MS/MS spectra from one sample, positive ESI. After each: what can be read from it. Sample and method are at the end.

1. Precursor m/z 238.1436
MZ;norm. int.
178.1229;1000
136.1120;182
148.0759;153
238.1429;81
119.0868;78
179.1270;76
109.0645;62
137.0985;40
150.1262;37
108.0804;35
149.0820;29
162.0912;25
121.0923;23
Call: Neutral losses: C2H4O2 to 178.1229. Fragment formulas: 178.1229 C11H16NO+, 148.0759 C9H10NO+, 136.1120 C9H14N+, 109.0645 C7H9O+. Ion C13H20NO3+, likely [M+H]+ of C13H19NO3; structure open. Estimated probability 0.86. tR 5.1 min.

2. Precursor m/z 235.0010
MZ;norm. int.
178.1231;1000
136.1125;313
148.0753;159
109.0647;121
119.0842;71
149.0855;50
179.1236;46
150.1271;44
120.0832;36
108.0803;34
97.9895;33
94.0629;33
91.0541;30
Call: No formula scored well. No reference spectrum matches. tR 5.1 min.

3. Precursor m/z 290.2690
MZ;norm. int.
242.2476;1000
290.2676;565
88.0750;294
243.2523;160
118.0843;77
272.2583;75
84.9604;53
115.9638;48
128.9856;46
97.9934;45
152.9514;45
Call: Tentative composition C16H36NO3+. Estimated probability 0.50. tR 5.5 min.
Possible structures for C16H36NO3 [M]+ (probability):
- dodecyl-hydroxy-bis(2-hydroxyethyl)azanium, CCCCCCCCCCCC[N+](O)(CCO)CCO (0.43)
- something else (0.57)

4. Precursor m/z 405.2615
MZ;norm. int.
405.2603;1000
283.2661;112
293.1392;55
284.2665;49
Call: Tentative composition C22H38NaO5+. A better scan would help confirm this. tR 6.9 min.

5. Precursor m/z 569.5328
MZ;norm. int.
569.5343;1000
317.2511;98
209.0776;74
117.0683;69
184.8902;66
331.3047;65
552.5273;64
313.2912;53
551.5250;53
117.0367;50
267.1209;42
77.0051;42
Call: Reads as inorganic or metal-containing ion. A better scan would help confirm this. Estimated probability 0.78. tR 8.5 min.

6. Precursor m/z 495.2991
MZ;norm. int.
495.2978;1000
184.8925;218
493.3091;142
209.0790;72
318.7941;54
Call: Tentative composition C33H39N2O2+. A better scan would help confirm this. tR 9.3 min.

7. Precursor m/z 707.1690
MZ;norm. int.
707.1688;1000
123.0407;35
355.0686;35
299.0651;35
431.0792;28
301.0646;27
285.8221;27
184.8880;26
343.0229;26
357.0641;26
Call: Reads as siloxane background ion. A better scan would help confirm this. Estimated probability 0.93. tR 9.6 min.

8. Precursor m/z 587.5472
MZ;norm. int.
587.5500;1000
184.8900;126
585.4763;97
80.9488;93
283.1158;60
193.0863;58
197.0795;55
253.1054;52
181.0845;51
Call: Ion formula C36H72N2NaO2+; adduct and structure open. Another ion of the same compound would help confirm this. tR 9.9 min.

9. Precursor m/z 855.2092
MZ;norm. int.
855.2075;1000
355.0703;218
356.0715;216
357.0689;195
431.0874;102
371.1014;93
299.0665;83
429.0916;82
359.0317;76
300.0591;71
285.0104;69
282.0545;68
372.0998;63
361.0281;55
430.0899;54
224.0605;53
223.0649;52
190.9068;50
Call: Reads as siloxane background ion. A better scan would help confirm this. Estimated probability 0.93. tR 10.5 min.

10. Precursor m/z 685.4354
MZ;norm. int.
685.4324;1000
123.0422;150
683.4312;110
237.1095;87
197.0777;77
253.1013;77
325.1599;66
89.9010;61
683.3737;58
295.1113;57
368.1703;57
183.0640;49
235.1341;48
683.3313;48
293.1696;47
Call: Tentative composition C42H63NaO4P+. Another ion of the same compound would help confirm this. tR 11.0 min.

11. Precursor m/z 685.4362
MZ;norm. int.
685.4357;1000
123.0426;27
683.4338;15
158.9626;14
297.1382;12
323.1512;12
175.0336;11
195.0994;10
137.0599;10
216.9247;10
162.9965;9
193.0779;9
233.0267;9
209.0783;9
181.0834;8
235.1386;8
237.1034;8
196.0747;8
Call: Tentative composition C42H63NaO4P+. A better scan would help confirm this. tR 11.3 min.

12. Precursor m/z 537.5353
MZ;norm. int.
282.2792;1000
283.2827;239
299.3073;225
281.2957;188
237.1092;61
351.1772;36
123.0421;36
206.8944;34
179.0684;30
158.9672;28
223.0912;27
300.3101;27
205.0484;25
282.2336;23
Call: Ion C34H69N2O2+, likely [M+H]+ of C34H68N2O2; structure open. A better scan would help confirm this. Estimated probability 0.73. tR 11.6 min.
Possible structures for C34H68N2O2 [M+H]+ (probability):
- N-[2-(hexadecanoylamino)ethyl]hexadecanamide, CCCCCCCCCCCCCCCC(=O)NCCNC(=O)CCCCCCCCCCCCCCC (0.32)
- 2-hexyl-N-[2-(2-hexyldecanoylamino)ethyl]decanamide, CCCCCCCCC(CCCCCC)C(=O)NCCNC(=O)C(CCCCCC)CCCCCCCC (0.05)
- something else (0.63)

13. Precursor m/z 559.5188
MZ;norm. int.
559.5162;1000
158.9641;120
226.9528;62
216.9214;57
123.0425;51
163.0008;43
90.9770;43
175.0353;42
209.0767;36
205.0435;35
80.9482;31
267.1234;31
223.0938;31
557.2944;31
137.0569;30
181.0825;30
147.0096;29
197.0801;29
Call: Reads as inorganic or metal-containing ion. A better scan would help confirm this. Estimated probability 0.78. tR 11.8 min.

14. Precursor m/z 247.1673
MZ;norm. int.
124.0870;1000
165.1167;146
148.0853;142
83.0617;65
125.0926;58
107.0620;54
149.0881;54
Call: Tentative composition C12H19N6+. Another ion of the same compound would help confirm this. Estimated probability 0.80. tR 12.1 min.

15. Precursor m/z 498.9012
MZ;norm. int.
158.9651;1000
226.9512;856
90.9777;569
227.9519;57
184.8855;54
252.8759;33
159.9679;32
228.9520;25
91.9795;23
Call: Likely salt cluster ion: C7H3O10F6Na6+. Estimated probability 0.96. tR 12.2 min.

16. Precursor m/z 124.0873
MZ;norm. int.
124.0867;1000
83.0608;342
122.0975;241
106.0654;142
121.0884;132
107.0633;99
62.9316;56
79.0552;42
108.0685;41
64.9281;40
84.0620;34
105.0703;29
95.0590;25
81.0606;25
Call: Ion formula C6H10N3+; adduct and structure open. tR 12.2 min.

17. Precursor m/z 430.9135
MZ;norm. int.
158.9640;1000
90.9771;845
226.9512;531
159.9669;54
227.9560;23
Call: Likely salt cluster ion: C6H6O12Na7+. Estimated probability 0.84. tR 12.2 min.

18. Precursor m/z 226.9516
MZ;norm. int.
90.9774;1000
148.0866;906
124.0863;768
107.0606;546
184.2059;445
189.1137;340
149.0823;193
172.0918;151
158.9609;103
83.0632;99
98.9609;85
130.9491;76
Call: Reads as inorganic or metal-containing ion. A better scan would help confirm this. Estimated probability 0.78. tR 12.2 min.

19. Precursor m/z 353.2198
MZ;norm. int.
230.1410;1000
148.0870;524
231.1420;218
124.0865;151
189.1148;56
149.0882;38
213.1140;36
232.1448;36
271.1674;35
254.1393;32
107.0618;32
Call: Likely magnesium adduct ion: MgC13H35N3O4S+. A better scan would help confirm this. Estimated probability 0.69. tR 12.3 min.

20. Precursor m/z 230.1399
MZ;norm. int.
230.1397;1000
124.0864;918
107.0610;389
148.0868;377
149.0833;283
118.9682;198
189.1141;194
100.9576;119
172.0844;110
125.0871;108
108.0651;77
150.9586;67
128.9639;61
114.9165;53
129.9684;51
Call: Tentative composition C12H16N5+. A better scan would help confirm this. Estimated probability 0.81. tR 12.3 min.

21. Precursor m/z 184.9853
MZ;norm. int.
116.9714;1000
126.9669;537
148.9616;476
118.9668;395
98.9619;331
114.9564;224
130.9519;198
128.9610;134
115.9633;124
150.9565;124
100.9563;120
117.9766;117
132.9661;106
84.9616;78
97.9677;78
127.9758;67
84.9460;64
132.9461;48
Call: Reads as inorganic or metal-containing ion. Estimated probability 0.80. tR 12.3 min.

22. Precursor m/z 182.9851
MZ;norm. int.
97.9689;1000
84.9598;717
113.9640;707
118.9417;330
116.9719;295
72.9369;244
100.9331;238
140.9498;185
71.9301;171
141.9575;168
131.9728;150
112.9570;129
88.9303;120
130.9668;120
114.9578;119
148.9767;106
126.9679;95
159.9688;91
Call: Reads as inorganic or metal-containing ion. Estimated probability 0.80. tR 12.4 min.

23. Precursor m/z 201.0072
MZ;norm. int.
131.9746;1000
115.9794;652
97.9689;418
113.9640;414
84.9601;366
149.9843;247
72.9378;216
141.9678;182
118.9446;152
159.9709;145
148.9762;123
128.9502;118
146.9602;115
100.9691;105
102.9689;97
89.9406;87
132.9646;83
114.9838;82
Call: Reads as inorganic or metal-containing ion. Estimated probability 0.80. tR 12.5 min.

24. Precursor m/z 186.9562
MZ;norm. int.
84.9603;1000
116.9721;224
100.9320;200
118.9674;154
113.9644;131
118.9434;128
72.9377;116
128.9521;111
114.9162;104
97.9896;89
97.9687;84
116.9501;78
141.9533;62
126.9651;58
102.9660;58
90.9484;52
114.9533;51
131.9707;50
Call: Reads as inorganic or metal-containing ion. Estimated probability 0.80. tR 12.5 min.

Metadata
Acquired on: maXis
Run type: blank
Method: C18 positive ESI maXis
Dataset: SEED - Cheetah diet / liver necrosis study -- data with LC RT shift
